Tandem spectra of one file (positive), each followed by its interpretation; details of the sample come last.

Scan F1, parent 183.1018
183.1019 : 11 (C10H15O3+ precursor)
178.9003 : 6
171.8436 : 6
165.0920 : 19 (C10H13O2+ (H2O lost))
159.9699 : 20
155.1068 : 8 (C9H15O2+ (CO lost))
155.0709 : 7 (C8H11O3+ (C2H4 lost))
147.0809 : 14 (C10H11O+ (2 H2O lost))
141.9594 : 19
137.0965 : 20 (C9H13O+ (CH2O2 lost))
131.9748 : 31
125.0599 : 27 (C7H9O2+ (C3H6O lost))
123.0805 : 100
123.0448 : 20 (C7H7O2+ (C3H8O lost))
119.0858 : 12 (C9H11+ (CH2O2 + H2O lost))
113.9638 : 93
113.0601 : 12 (C6H9O2+ (C4H6O lost))
109.1018 : 16 (C8H13+ (C2H2O3 lost))
109.0654 : 7 (C7H9O+ (C3H6O2 lost))
99.0447 : 7 (C5H7O2+ (C5H8O lost))
97.0653 : 11 (C6H9O+ (C4H6O2 lost))
95.0857 : 58 (C7H11+ (C3H4O3 lost))
95.0498 : 19 (C6H7O+ (C4H8O2 lost))
93.0703 : 7 (C7H9+ (C3H6O3 lost))
90.9480 : 7
72.9377 : 13
71.0495 : 8 (C4H7O+)
57.0341 : 7 (C3H5O+)
Interpretation: Likely formula C10H14O3 ([M+H]+, ion C10H15O3+). It comes off at 380 s.

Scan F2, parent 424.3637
407.3397 : 15
239.1498 : 16 (C10H23O6+)
224.1332 : 6
205.8482 : 7
177.1125 : 9
141.9905 : 6
133.0858 : 57
114.0300 : 7
95.0854 : 7 (C7H11+)
89.0599 : 100
87.9066 : 6
85.1013 : 39 (C6H13+)
81.0703 : 8 (C6H9+)
71.0858 : 39 (C5H11+)
69.0707 : 9 (C5H9+)
57.0705 : 51 (C4H9+)
Interpretation: Tentatively Laureth-5, CCCCCCCCCCCCOCCOCCOCCOCCOCCO or a related isomer (C22H46O6, [M+NH4]+). Likely class: Organooxygen compounds. It comes off at 337 s.
Possible structures for C22H46O6 [M+NH4]+ (probability): Laureth-5, CCCCCCCCCCCCOCCOCCOCCOCCOCCO 67% | CCCCCC(C)CCCCCOCCOCCOCCOCCOCCO 7% | CCCCCCCCC(C)CCOCCOCCOCCOCCOCCO 6% | CCCCCCC(C)CCCCOCCOCCOCCOCCOCCO 3% | not listed 17%

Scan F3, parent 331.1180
331.1179 : 100 (C18H19O6+ precursor)
299.0926 : 8 (C17H15O5+ (CH4O lost))
295.1909 : 15
285.1117 : 8 (C17H17O4+ (CH2O2 lost))
277.1224 : 15
271.0974 : 11 (C16H15O4+ (C2H4O2 lost))
253.0862 : 33 (C16H13O3+ (C2H6O3 lost))
238.0629 : 9 (C15H10O3+•)
237.0916 : 10 (C16H13O2+ (C2H6O4 lost))
225.0917 : 16 (C15H13O2+)
211.0751 : 22 (C14H11O2+)
209.1173 : 86
207.0643 : 8
191.1068 : 12 (C12H15O2+)
181.1226 : 8
181.0646 : 10 (C13H9O+)
163.1124 : 11 (C11H15O+)
161.0603 : 14 (C10H9O2+)
155.1067 : 11
151.0756 : 13 (C9H11O2+)
151.0392 : 16 (C8H7O3+)
149.0597 : 16 (C9H9O2+)
137.0598 : 72 (C8H9O2+)
127.1118 : 16
125.0599 : 14 (C7H9O2+)
121.1010 : 12 (C9H13+)
109.0645 : 8 (C7H9O+)
95.0856 : 10 (C7H11+)
Interpretation: Composition C18H19O6+; not identified further. It comes off at 163 s.
Possible structures for C18H18O6 [M+H]+ (probability): Ficusal, COc1cc(C2Oc3c(OC)cc(C=O)cc3C2CO)ccc1O 7% | COc1cc(O)cc(C2Oc3c(OC)cc(C=O)cc3C2CO)c1 3% | not listed 90%

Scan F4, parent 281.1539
263.1643 : 16
263.1295 : 23
245.1537 : 15
207.1014 : 17
187.1124 : 39 (C13H15O+ (C6H6O lost))
181.0498 : 21
177.0915 : 18 (C11H13O2+)
161.0963 : 19 (C11H13O+)
159.0807 : 14 (C11H11O+)
153.0910 : 23 (C9H13O2+)
151.0752 : 13 (C9H11O2+)
147.0807 : 43 (C10H11O+)
137.0598 : 17 (C8H9O2+)
135.0806 : 15 (C9H11O+)
133.0647 : 68 (C9H9O+)
125.0961 : 17 (C8H13O+)
125.0599 : 13 (C7H9O2+)
123.0804 : 18
121.0652 : 15 (C8H9O+)
119.0857 : 14 (C9H11+)
111.0442 : 32 (C6H7O2+)
109.0651 : 28 (C7H9O+)
107.0857 : 17 (C8H11+)
107.0492 : 100 (C7H7O+)
105.0700 : 13 (C8H9+)
99.0441 : 25 (C5H7O2+)
95.0492 : 14 (C6H7O+)
81.0702 : 15 (C6H9+)
Interpretation: Tentative composition C19H21O2+. It comes off at 200 s.

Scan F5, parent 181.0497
181.0498 : 100 (C9H9O4+ precursor)
171.0654 : 17
163.1119 : 3
163.0756 : 9
153.0549 : 6 (C8H9O3+ (CO lost))
149.0602 : 3
142.0262 : 3 (C6H6O4+•)
138.0316 : 2 (C7H6O3+•)
135.1169 : 2
135.0807 : 4
125.0599 : 5 (C7H9O2+ (C2O2 lost))
123.0805 : 8
123.0441 : 4 (C7H7O2+ (C2H2O2 lost))
121.1013 : 7
121.0650 : 5
111.0443 : 5 (C6H7O2+ (C3H2O2 lost))
110.0364 : 5 (C6H6O2+•)
107.0859 : 3
105.0336 : 12 (C7H5O+ (C2H4O3 lost))
97.0650 : 5 (C6H9O+ (C3O3 lost))
95.0493 : 7 (C6H7O+ (C3H2O3 lost))
93.0701 : 6 (C7H9+ (C2O4 lost))
93.0336 : 3 (C6H5O+ (C3H4O3 lost))
85.0286 : 6 (C4H5O2+ (C5H4O2 lost))
79.0546 : 4 (C6H7+)
67.0546 : 4 (C5H7+)
65.0391 : 9 (C5H5+)
57.0341 : 3 (C3H5O+)
Interpretation: Composition C9H9O4+; not identified further. It comes off at 196 s.

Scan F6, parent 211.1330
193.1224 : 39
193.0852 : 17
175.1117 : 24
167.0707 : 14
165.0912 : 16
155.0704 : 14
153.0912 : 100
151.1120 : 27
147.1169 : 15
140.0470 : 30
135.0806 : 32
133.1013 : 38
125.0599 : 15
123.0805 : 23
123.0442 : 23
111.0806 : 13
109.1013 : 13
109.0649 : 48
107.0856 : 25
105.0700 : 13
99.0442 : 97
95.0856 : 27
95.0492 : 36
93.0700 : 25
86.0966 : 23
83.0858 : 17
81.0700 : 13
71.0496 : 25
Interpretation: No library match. No formula scored well. Neutral losses: H2O to 193.1224, 2 H2O to 175.1117, C2H6O to 165.0912, C2H4O2 to 151.1120. Low-mass fragments fit 167.0707 C9H11O3+, 165.0912 C10H13O2+, 155.0704 C8H11O3+, 153.0912 C9H13O2+, 151.1120 C10H15O+, 147.1169 C11H15+, 135.0806 C9H11O+, 133.1013 C10H13+, 125.0599 C7H9O2+, 123.0442 C7H7O2+, 111.0806 C7H11O+, 109.1013 C8H13+, 109.0649 C7H9O+, 107.0856 C8H11+, 105.0700 C8H9+, 99.0442 C5H7O2+, 95.0856 C7H11+, 95.0492 C6H7O+, 93.0700 C7H9+, 86.0966 C5H12N+, 83.0858 C6H11+, 81.0700 C6H9+, 71.0496 C4H7O+. Possible markers: 86.0966 (leucine or isoleucine immonium). It comes off at 141 s.

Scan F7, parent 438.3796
239.1493 : 54 (C10H23O6+)
177.1127 : 10
151.0971 : 7 (C6H15O4+)
133.0860 : 53
89.0598 : 100
85.1015 : 6 (C6H13+)
71.0858 : 9 (C5H11+)
57.0704 : 9 (C4H9+)
Interpretation: Likely formula C23H48O6 ([M+NH4]+, ion C23H52NO6+). Likely class: Organooxygen compounds. It comes off at 367 s.
Possible structures for C23H48O6 [M+NH4]+ (probability): 2-[2-[2-[2-(2-tridecoxyethoxy)ethoxy]ethoxy]ethoxy]ethanol, CCCCCCCCCCCCCOCCOCCOCCOCCOCCO 20% | CCCCCCCCCCCC(C)OCCOCCOCCOCCOCCO (in silico) 11% | not listed 69%

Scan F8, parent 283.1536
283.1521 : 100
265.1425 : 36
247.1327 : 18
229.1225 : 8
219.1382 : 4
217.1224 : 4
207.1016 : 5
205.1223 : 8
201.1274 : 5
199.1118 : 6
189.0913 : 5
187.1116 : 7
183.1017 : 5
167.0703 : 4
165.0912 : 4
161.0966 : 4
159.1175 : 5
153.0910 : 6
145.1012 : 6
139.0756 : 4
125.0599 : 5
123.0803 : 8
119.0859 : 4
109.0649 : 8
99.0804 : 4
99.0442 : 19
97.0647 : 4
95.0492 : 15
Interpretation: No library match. No formula scored well. Neutral losses: H2O to 265.1425, 2 H2O to 247.1327, 3 H2O to 229.1225, CH2O2 + H2O to 219.1382. Low-mass fragments fit 165.0912 C10H13O2+, 159.1175 C12H15+, 145.1012 C11H13+, 139.0756 C8H11O2+, 125.0599 C7H9O2+, 119.0859 C9H11+, 109.0649 C7H9O+, 99.0804 C6H11O+, 99.0442 C5H7O2+, 97.0647 C6H9O+, 95.0492 C6H7O+. It comes off at 146 s.

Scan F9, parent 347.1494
311.1281 : 5 (C19H19O4+ (2 H2O lost))
293.1173 : 6 (C19H17O3+ (3 H2O lost))
275.1064 : 14 (C19H15O2+ (H8O4 lost))
257.0969 : 7 (C19H13O+ (H10O5 lost))
253.0865 : 18 (C16H13O3+ (C3H10O3 lost))
251.1070 : 9 (C17H15O2+ (C2H8O4 lost))
225.0916 : 13 (C15H13O2+)
211.0756 : 100 (C14H11O2+)
185.0816 : 6 (C9H13O4+)
Interpretation: Tentatively Oc1ccc2cc1-c1cc(ccc1O)CC(O)C(O)CC(O)C(O)C2 or a related isomer (C19H22O6, [M+H]+). It comes off at 133 s.
Possible structures for C19H22O6 [M+H]+ (probability): Oc1ccc2cc1-c1cc(ccc1O)CC(O)C(O)CC(O)C(O)C2 35% | Oc1ccc2cc1-c1cc(ccc1O)CC(O)C(O)C(O)CC(O)C2 11% | not listed 54%

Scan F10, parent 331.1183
331.1179 : 100 (C18H19O6+ precursor)
287.1281 : 5 (C17H19O4+ (CO2 lost))
271.0966 : 9 (C16H15O4+ (C2H4O2 lost))
256.0740 : 5 (C15H12O4+•)
255.1025 : 5 (C16H15O3+ (C2H4O3 lost))
253.0865 : 6 (C16H13O3+ (C2H6O3 lost))
238.0622 : 6 (C15H10O3+•)
225.0913 : 5 (C15H13O2+)
211.0757 : 11 (C14H11O2+)
189.1124 : 7
189.0912 : 7 (C12H13O2+)
183.0811 : 9 (C13H11O+)
181.0649 : 6 (C13H9O+)
167.0708 : 10 (C9H11O3+)
165.0701 : 7 (C13H9+)
151.0754 : 19 (C9H11O2+)
151.0391 : 24 (C8H7O3+)
149.0600 : 7 (C9H9O2+)
137.0600 : 20 (C8H9O2+)
125.0963 : 14 (C8H13O+)
125.0598 : 8 (C7H9O2+)
109.0649 : 5 (C7H9O+)
99.0442 : 5 (C5H7O2+)
97.1013 : 7 (C7H13+)
97.0648 : 8 (C6H9O+)
95.0494 : 6 (C6H7O+)
83.0494 : 5 (C5H7O+)
55.0549 : 5 (C4H7+)
Interpretation: Tentative composition C18H19O6+. It comes off at 198 s.

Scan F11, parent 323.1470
323.1471 : 100 (C15H24NaO6+ precursor)
305.1754 : 9
305.1378 : 6
287.1643 : 8
167.1070 : 6 (C10H15O2+)
167.0706 : 9 (C9H11O3+)
165.0915 : 6 (C10H13O2+)
165.0547 : 11 (C9H9O3+)
161.0962 : 5 (C11H13O+)
159.1169 : 6 (C12H15+)
153.0915 : 10 (C9H13O2+)
151.0753 : 6 (C9H11O2+)
149.0966 : 7 (C10H13O+)
137.0966 : 7 (C9H13O+)
137.0598 : 6 (C8H9O2+)
135.0807 : 10 (C9H11O+)
125.0963 : 9 (C8H13O+)
123.0804 : 11
121.0649 : 8 (C8H9O+)
111.0806 : 7 (C7H11O+)
109.0650 : 10 (C7H9O+)
107.0858 : 9 (C8H11+)
99.0443 : 11 (C5H7O2+)
97.0649 : 5 (C6H9O+)
95.0857 : 6 (C7H11+)
95.0493 : 9 (C6H7O+)
93.0701 : 10 (C7H9+)
81.0703 : 6 (C6H9+)
Interpretation: Tentative composition C15H24NaO6+. This ion alone may not settle the call. It comes off at 198 s.

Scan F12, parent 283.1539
283.1521 : 49 (C15H23O5+ precursor)
265.1437 : 57 (C15H21O4+ (H2O lost))
247.1333 : 23 (C15H19O3+ (2 H2O lost))
229.1230 : 12 (C15H17O2+ (3 H2O lost))
225.1123 : 40 (C12H17O4+ (C3H6O lost))
219.1379 : 13 (C14H19O2+ (CH2O2 + H2O lost))
207.1013 : 13 (C12H15O3+ (C3H8O2 lost))
205.1224 : 21 (C13H17O2+ (C2H6O3 lost))
187.1121 : 11 (C13H15O+ (C2H8O4 lost))
183.1017 : 23 (C10H15O3+)
165.0912 : 23 (C10H13O2+)
159.1169 : 11 (C12H15+)
147.0805 : 13 (C10H11O+)
137.0962 : 16 (C9H13O+)
123.0806 : 19
123.0418 : 100
121.0287 : 13 (C7H5O2+)
119.0856 : 12 (C9H11+)
109.0650 : 21 (C7H9O+)
107.0857 : 11 (C8H11+)
101.0598 : 14 (C5H9O2+)
99.0442 : 58 (C5H7O2+)
95.0857 : 11 (C7H11+)
95.0492 : 14 (C6H7O+)
93.0701 : 19 (C7H9+)
85.0650 : 13 (C5H9O+)
80.0237 : 13
71.0496 : 12 (C4H7O+)
Interpretation: Composition C15H23O5+; not identified further. This ion alone may not settle the call. It comes off at 162 s.

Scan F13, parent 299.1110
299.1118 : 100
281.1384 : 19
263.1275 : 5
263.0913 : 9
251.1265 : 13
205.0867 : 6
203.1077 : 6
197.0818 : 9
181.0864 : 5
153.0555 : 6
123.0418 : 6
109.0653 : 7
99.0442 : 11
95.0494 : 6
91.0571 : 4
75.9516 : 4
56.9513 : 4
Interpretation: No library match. No formula scored well. Low-mass fragments fit 109.0653 C7H9O+, 99.0442 C5H7O2+, 95.0494 C6H7O+. It comes off at 111 s.

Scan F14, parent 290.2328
290.2325 : 8 (C15H32NO4+ precursor)
237.1492 : 10
227.1645 : 95 (C13H23O3+ (C2H9NO lost))
219.1389 : 5
209.1538 : 100 (C13H21O2+ (C2H11NO2 lost))
195.1028 : 11
191.1432 : 23 (C13H19O+ (C2H13NO3 lost))
181.0507 : 6
173.1333 : 14 (C13H17+)
169.0873 : 5
153.0918 : 11 (C9H13O2+)
151.1126 : 15 (C10H15O+)
149.0963 : 4 (C10H13O+)
135.0811 : 4 (C9H11O+)
133.1018 : 10 (C10H13+)
127.1126 : 15 (C8H15O+)
127.0761 : 17 (C7H11O2+)
125.0969 : 16 (C8H13O+)
123.0811 : 17
109.1013 : 18 (C8H13+)
109.0652 : 5 (C7H9O+)
107.0860 : 5 (C8H11+)
99.0442 : 26 (C5H7O2+)
95.0862 : 6 (C7H11+)
85.0650 : 24 (C5H9O+)
83.0858 : 6 (C6H11+)
81.0704 : 7 (C6H9+)
71.0499 : 11 (C4H7O+)
Interpretation: Tentative composition C15H32NO4+. It comes off at 168 s.

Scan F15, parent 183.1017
183.1021 : 15 (C10H15O3+ precursor)
165.0913 : 19 (C10H13O2+ (H2O lost))
159.9692 : 9
155.9750 : 13
154.9902 : 7
151.1178 : 8
147.0808 : 9 (C10H11O+ (2 H2O lost))
141.9582 : 13
137.0962 : 25 (C9H13O+ (CH2O2 lost))
131.9745 : 29
125.0600 : 24 (C7H9O2+ (C3H6O lost))
123.1161 : 10
123.0805 : 80
123.0443 : 23 (C7H7O2+ (C3H8O lost))
113.9638 : 100
113.0600 : 10 (C6H9O2+ (C4H6O lost))
109.1013 : 10 (C8H13+ (C2H2O3 lost))
109.0647 : 8 (C7H9O+ (C3H6O2 lost))
99.0442 : 7 (C5H7O2+ (C5H8O lost))
97.0648 : 9 (C6H9O+ (C4H6O2 lost))
95.0857 : 30 (C7H11+ (C3H4O3 lost))
95.0494 : 14 (C6H7O+ (C4H8O2 lost))
72.9376 : 17
Interpretation: Likely formula C10H14O3 ([M+H]+, ion C10H15O3+). It comes off at 395 s.

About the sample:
Organism or sample type: Homo sapiens
Instrument: Q Exactive
Run details: material: skin swab
Project: Pharm vs Control Skin study
Repository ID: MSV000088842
